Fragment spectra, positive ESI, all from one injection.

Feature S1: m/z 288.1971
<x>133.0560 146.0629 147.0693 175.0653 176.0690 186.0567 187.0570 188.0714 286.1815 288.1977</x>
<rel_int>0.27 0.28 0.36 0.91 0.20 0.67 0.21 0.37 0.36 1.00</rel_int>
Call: Composition C18H26NO2+; not identified further. This scan alone may not settle the call. Much of the strong signal is not assigned to this ion. Retention time: 9.8 min.

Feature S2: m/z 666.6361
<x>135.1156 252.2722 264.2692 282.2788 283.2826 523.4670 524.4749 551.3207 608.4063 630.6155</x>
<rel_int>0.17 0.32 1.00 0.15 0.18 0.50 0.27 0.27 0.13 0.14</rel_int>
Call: Likely the lipid Cer 42:1;O3 (C42H83NO4, [M+H]+). Retention time: 9.9 min.

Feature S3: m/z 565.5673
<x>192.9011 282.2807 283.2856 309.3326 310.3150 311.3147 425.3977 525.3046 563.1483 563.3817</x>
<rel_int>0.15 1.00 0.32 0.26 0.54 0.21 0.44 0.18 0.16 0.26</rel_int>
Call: Ion formula probably C36H73N2O2+. Much of the strong signal is not assigned to this ion. Retention time: 10.1 min.

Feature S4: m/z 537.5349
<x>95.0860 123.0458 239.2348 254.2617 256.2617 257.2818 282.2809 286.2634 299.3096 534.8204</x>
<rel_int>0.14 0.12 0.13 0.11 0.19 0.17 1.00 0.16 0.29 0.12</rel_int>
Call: Ion formula probably C34H69N2O2+. This scan alone may not settle the call. Confidence 0.69. Retention time: 10.1 min.
Structure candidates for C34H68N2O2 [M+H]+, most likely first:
N-[2-(hexadecanoylamino)ethyl]hexadecanamide, CCCCCCCCCCCCCCCC(=O)NCCNC(=O)CCCCCCCCCCCCCCC: 13%
none of these: 87%
Fragment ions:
282.2809 C18H36NO+
257.2818 C17H37O+
256.2617 C16H34NO+
95.0860 C7H11+

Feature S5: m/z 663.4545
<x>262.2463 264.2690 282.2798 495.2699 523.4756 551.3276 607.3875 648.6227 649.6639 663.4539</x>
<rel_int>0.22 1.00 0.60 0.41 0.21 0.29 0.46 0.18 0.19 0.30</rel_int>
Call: Composition C42H64O4P+; not identified further. This scan alone may not settle the call. Much of the strong signal is not assigned to this ion. Retention time: 10.2 min.

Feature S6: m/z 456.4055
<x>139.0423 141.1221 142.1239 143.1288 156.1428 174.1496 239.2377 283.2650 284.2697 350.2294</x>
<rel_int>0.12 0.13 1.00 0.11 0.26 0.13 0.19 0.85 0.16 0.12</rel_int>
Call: Ion formula probably C27H54NO4+. Confidence 0.78. Retention time: 10.2 min.
Fragment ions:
283.2650 C18H35O2+
239.2377 C16H31O+
174.1496 C9H20NO2+
142.1239 C8H16NO+

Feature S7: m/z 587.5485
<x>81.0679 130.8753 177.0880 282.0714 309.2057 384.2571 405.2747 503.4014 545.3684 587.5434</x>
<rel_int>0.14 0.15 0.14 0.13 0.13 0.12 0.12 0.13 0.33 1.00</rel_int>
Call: Ion formula probably C36H72N2NaO2+. This ion alone may not settle the call. Much of the strong signal is not assigned to this ion. Retention time: 10.2 min.

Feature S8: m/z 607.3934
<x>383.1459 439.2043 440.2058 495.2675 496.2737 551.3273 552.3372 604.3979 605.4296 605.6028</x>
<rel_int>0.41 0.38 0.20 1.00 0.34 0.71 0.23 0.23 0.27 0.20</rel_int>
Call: Losses from the precursor: C4H8 to 551.3273. Retention time: 10.2 min.

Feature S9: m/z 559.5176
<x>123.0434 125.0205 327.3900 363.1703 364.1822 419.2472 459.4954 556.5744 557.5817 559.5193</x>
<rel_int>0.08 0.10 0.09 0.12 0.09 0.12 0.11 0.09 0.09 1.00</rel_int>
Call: Ion formula probably C34H68N2NaO2+. This ion alone may not settle the call. Retention time: 10.4 min.

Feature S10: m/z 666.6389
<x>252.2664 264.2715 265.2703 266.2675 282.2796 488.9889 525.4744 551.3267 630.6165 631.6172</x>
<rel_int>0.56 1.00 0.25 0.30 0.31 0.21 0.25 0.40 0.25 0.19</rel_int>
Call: Composition C42H84NO4+; not identified further. Much of the strong signal is not assigned to this ion. Retention time: 10.5 min.

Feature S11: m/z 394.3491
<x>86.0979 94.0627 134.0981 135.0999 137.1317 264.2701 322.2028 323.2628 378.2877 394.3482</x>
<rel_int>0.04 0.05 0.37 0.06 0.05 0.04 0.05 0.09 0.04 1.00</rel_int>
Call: Composition C28H44N+; not identified further. This scan alone may not settle the call. Retention time: 10.5 min.

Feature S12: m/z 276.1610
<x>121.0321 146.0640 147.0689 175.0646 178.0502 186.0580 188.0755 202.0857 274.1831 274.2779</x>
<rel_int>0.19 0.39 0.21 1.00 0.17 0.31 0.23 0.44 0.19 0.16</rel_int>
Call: C16H22NO3+; most likely C16H21NO3 as [M+H]+. No structure assigned. Much of the strong signal is not assigned to this ion. Retention time: 10.6 min.

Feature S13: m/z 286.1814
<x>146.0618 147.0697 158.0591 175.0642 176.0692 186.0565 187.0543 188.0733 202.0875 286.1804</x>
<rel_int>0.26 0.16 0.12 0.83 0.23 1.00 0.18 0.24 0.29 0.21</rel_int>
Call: C18H24NO2+; most likely C18H23NO2 as [M+H]+. No structure assigned. This scan alone may not settle the call. Confidence 0.76. Retention time: 10.8 min.
Structure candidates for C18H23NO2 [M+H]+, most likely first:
1-hydroxy-2-(non-1-en-1-yl)quinolin-4-one, CCCCCCCC=Cc1cc(=O)c2ccccc2n1O: 21%
none of these: 79%
Fragment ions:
286.1804 C18H24NO2+ precursor
202.0875 C12H12NO2+ loss of C6H12
186.0565 C11H8NO2+
158.0591 C10H8NO+

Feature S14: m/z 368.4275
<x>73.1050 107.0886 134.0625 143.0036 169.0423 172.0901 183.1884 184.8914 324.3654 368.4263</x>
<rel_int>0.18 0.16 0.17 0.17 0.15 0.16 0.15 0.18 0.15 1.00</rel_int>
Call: Ion formula probably C25H54N+. This scan alone may not settle the call. Much of the strong signal is not assigned to this ion. Retention time: 10.8 min.

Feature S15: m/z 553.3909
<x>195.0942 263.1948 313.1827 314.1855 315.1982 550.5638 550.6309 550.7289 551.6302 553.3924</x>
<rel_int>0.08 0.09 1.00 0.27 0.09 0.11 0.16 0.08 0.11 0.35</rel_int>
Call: Ion formula probably C30H58NaO5S+. This scan alone may not settle the call. Confidence 0.69. Retention time: 10.9 min.
Structure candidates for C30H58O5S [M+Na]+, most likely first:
Didodecyl 3,3'-sulphinylbispropionate, CCCCCCCCCCCCOC(=O)CC[S+]([O-])CCC(=O)OCCCCCCCCCCCC: 24%
none of these: 76%

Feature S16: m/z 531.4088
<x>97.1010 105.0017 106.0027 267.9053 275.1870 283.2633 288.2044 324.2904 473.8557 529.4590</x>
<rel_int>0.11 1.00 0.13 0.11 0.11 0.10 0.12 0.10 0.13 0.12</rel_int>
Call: [M+H]+ of C30H58O5S; a weak lead is Didodecyl 3,3'-sulphinylbispropionate, CCCCCCCCCCCCOC(=O)CC[S+]([O-])CCC(=O)OCCCCCCCCCCCC or something close to it. Likely class: Carboxylic acids and derivatives. Confidence 0.51. Retention time: 10.9 min.
Structure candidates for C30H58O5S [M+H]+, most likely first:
Didodecyl 3,3'-sulphinylbispropionate, CCCCCCCCCCCCOC(=O)CC[S+]([O-])CCC(=O)OCCCCCCCCCCCC: 51%
CCCCCCCCCCCCOC(=O)CCSCC(O)C(=O)OCCCCCCCCCCCC: 7%
none of these: 42%
Fragment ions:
283.2633 C18H35O2+
275.1870 C14H27O5+
105.0017 C3H5O2S+
97.1010 C7H13+

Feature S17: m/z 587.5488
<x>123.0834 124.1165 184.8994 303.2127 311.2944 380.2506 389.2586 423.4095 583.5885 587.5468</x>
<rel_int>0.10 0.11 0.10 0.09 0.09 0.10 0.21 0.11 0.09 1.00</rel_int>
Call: Ion formula probably C36H72N2NaO2+. This ion alone may not settle the call. Retention time: 10.9 min.

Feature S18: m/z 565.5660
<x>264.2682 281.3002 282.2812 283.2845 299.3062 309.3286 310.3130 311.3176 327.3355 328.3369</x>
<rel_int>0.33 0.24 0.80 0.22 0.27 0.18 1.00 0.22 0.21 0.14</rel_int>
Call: Ion formula probably C36H73N2O2+. Confidence 0.57. Retention time: 10.9 min.
Structure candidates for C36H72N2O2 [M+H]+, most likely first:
N-[2-(hexadecanoylamino)ethyl]octadecanamide, CCCCCCCCCCCCCCCCCC(=O)NCCNC(=O)CCCCCCCCCCCCCCC: 29%
N-[4-(hexadecanoylamino)butyl]hexadecanamide, CCCCCCCCCCCCCCCC(=O)NCCCCNC(=O)CCCCCCCCCCCCCCC: 8%
none of these: 63%
Fragment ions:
327.3355 C20H43N2O+
310.3130 C20H40NO+
309.3286 C20H41N2+
299.3062 C18H39N2O+
282.2812 C18H36NO+
264.2682 C18H34N+

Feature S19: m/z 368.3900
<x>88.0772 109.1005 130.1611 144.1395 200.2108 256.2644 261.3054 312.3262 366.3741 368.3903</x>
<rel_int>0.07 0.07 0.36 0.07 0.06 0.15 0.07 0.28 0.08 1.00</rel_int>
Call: Ion formula probably C24H50NO+. This scan alone may not settle the call. Retention time: 11.0 min.

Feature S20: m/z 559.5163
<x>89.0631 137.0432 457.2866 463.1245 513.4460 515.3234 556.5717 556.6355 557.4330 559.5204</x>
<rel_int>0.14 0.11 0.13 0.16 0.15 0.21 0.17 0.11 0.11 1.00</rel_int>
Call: Composition C34H68N2NaO2+; not identified further. This ion alone may not settle the call. Retention time: 11.0 min.

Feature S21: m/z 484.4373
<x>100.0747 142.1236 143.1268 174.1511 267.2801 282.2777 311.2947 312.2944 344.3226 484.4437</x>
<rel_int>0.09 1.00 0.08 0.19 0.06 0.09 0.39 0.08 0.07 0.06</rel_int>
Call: Ion formula probably C29H58NO4+. This scan alone may not settle the call. Confidence 0.79. Retention time: 11.0 min.
Fragment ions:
311.2947 C20H39O2+
282.2777 C18H36NO+
142.1236 C8H16NO+
100.0747 C5H10NO+

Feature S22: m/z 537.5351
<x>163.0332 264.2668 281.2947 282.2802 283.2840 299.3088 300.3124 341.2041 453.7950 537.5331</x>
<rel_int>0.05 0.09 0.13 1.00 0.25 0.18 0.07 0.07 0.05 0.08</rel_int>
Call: [M+H]+ of C34H68N2O2; a weak lead is N-[2-(hexadecanoylamino)ethyl]hexadecanamide, CCCCCCCCCCCCCCCC(=O)NCCNC(=O)CCCCCCCCCCCCCCC or something close to it. Confidence 0.61. Retention time: 11.0 min.
Structure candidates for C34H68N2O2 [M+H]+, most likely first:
N-[2-(hexadecanoylamino)ethyl]hexadecanamide, CCCCCCCCCCCCCCCC(=O)NCCNC(=O)CCCCCCCCCCCCCCC: 61%
none of these: 39%
Fragment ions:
537.5331 C34H69N2O2+ precursor
282.2802 C18H36NO+
281.2947 C18H37N2+
264.2668 C18H34N+

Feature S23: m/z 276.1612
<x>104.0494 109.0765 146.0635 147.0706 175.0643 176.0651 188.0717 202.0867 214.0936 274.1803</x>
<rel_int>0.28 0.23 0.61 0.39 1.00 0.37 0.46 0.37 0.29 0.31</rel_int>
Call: C16H22NO3+; most likely C16H21NO3 as [M+H]+. No structure assigned. Much of the strong signal is not assigned to this ion. Retention time: 11.2 min.

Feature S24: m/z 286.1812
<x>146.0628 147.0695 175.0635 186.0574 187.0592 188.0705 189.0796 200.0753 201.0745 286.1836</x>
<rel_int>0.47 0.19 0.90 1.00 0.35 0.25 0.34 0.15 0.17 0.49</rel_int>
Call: C18H24NO2+; most likely C18H23NO2 as [M+H]+. No structure assigned. Much of the strong signal is not assigned to this ion. Retention time: 11.3 min.

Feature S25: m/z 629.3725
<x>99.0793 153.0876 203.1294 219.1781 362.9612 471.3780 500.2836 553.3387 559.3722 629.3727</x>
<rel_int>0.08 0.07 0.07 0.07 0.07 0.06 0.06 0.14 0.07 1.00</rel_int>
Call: Ion formula probably C38H55NaO4P+. This ion alone may not settle the call. Retention time: 11.5 min.

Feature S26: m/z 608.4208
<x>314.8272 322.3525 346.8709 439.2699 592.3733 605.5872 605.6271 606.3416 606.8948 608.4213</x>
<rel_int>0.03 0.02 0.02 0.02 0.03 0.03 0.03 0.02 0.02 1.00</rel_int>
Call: Ion formula probably C36H60NNaO3P+. This ion alone may not settle the call. Retention time: 11.7 min.

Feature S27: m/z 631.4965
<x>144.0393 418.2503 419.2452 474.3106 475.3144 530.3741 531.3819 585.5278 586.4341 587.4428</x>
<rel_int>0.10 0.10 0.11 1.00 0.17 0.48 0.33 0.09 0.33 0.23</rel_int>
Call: Ion formula probably C37H68NaO6+. This scan alone may not settle the call. Much of the strong signal is not assigned to this ion. Retention time: 11.7 min.

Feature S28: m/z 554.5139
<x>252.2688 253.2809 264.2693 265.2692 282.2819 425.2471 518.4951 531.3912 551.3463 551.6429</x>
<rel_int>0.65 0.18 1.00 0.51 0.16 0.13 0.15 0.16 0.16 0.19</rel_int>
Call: Likely the lipid Cer 34:1;O3 (C34H67NO4, [M+H]+). Retention time: 11.9 min.

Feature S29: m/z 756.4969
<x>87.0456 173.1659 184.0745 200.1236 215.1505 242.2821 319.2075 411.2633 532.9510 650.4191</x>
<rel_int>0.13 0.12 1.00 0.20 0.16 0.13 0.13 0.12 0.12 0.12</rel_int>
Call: A weak lead: LPC 36:10, C44H70NO7P, [M+H]+. Retention time: 11.9 min.

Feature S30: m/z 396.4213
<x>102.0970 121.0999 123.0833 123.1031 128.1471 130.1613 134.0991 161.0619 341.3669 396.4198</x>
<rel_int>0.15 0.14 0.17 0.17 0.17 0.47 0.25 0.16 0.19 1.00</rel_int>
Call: Ion formula probably C26H54NO+. This scan alone may not settle the call. Much of the strong signal is not assigned to this ion. Retention time: 12.1 min.

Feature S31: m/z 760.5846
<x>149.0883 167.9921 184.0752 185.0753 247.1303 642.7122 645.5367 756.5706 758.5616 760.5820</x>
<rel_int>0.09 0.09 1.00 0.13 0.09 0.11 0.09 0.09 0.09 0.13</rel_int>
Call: C42H83NO8P+; most likely C42H82NO8P as [M+H]+. No structure assigned. Likely class: Glycerophospholipids. Confidence 0.84. Retention time: 12.2 min.
Fragment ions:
760.5820 C42H83NO8P+ precursor
645.5367 C41H74O3P+
184.0752 C12H10NO+

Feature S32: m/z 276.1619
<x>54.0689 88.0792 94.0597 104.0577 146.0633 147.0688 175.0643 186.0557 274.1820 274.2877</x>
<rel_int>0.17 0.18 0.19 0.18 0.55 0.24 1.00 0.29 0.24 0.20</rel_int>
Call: Composition C16H22NO3+; not identified further. This scan alone may not settle the call. Much of the strong signal is not assigned to this ion. Retention time: 12.2 min.

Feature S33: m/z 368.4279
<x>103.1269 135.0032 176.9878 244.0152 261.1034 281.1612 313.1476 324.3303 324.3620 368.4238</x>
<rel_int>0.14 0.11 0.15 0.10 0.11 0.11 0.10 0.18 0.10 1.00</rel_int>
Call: Ion formula probably C25H54N+. This scan alone may not settle the call. Retention time: 12.7 min.

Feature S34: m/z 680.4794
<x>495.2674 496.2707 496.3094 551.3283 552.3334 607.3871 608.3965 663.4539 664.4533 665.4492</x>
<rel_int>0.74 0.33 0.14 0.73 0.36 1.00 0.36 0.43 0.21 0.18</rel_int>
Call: Ion formula probably C42H67NO4P+. Likely class: Organic phosphoric acids and derivatives. Confidence 0.57. Retention time: 12.8 min.
Fragment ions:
664.4533 C41H63NO4P+ loss of CH4
663.4539 C42H64O4P+ loss of NH3
607.3871 C38H56O4P+ loss of C4H11N
551.3283 C34H48O4P+
495.2674 C30H40O4P+

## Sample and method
Study organism: Homo sapiens
Mass spectrometer: maXis
Preparation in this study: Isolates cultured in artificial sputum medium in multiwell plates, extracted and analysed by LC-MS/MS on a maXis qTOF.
Material: culture
Medium: artificial sputum medium
Project: CF Strains ASM Media
MassIVE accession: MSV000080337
